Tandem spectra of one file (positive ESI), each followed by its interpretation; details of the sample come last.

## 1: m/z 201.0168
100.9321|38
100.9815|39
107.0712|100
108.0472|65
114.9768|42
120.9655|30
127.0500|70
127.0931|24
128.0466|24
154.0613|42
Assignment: Unassigned. RT = 38.3 min

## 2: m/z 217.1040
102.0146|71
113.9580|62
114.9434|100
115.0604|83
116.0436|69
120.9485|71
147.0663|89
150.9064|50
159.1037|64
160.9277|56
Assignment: Not annotated. RT = 39.7 min

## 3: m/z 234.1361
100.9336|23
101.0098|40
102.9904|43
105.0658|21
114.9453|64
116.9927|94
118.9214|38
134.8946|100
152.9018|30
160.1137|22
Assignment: No annotation. RT = 40.0 min

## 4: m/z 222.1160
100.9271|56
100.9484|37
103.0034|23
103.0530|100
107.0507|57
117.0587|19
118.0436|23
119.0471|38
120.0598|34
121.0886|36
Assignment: No annotation. RT = 39.2 min

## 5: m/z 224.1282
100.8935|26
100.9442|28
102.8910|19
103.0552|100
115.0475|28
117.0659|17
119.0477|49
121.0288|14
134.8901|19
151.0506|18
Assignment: Tentative composition C12H18NO3+. This scan alone may not settle the call. Some main peaks are unassigned, so the spectrum may be mixed. RT = 38.4 min

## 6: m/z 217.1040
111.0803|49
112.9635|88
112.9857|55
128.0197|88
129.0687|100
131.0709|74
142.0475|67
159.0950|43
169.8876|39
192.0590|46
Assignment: Unassigned. RT = 38.8 min

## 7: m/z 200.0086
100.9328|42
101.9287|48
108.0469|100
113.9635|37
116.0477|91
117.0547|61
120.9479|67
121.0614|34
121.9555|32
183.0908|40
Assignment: Not annotated. RT = 38.4 min

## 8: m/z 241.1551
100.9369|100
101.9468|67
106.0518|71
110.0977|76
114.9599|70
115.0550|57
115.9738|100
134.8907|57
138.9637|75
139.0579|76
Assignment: Tentative composition C12H21N2O3+. Another ion of the same compound would help confirm this. Some main peaks are unassigned, so the spectrum may be mixed. RT = 39.5 min

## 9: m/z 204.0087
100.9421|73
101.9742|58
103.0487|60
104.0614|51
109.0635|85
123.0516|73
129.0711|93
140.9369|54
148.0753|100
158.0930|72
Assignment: Unassigned. RT = 39.7 min

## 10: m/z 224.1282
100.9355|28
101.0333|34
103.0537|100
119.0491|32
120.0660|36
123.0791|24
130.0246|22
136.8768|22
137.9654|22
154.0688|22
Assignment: Tentative composition C12H18NO3+. Some main peaks are unassigned, so the spectrum may be mixed. RT = 39.4 min

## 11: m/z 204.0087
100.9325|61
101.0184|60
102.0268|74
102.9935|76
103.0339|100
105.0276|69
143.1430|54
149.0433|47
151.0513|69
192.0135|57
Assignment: Unknown. RT = 38.5 min

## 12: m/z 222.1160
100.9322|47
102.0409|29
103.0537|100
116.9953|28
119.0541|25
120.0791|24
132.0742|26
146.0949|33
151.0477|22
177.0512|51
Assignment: Unknown. RT = 38.5 min

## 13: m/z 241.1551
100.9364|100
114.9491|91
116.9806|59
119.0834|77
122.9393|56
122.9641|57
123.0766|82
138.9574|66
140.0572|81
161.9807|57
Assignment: Tentative composition C12H21N2O3+. Some main peaks are unassigned, so the spectrum may be mixed. RT = 38.6 min

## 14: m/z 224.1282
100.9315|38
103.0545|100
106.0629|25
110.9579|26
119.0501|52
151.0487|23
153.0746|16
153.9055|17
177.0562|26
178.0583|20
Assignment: Tentative composition C12H18NO3+. Some main peaks are unassigned, so the spectrum may be mixed. RT = 38.9 min

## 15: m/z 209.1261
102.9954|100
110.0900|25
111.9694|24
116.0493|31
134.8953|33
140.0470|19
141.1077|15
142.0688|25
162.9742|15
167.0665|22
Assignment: Unknown. RT = 39.8 min

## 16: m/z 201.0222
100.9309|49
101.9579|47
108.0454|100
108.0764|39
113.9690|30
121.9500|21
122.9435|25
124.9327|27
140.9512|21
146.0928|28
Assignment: Reads as inorganic or metal-containing ion. RT = 38.5 min

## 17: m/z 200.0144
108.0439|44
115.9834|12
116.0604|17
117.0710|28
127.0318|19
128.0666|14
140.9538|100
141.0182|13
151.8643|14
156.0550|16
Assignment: Low-mass fragments fit 141.0182 C6H5O4+. RT = 38.7 min

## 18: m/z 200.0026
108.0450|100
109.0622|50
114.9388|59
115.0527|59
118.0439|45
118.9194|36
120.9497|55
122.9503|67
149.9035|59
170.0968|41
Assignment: Unknown. RT = 38.4 min

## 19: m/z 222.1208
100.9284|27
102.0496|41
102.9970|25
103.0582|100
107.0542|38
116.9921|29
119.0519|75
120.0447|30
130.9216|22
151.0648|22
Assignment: Not annotated. RT = 39.0 min

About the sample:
Listed for the study as a whole: rat, mouse
Instrument: 6530 QTOF/MS
Preparation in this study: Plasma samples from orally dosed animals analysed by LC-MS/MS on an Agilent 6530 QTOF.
Material: plasma
Time: 1 h
Dataset: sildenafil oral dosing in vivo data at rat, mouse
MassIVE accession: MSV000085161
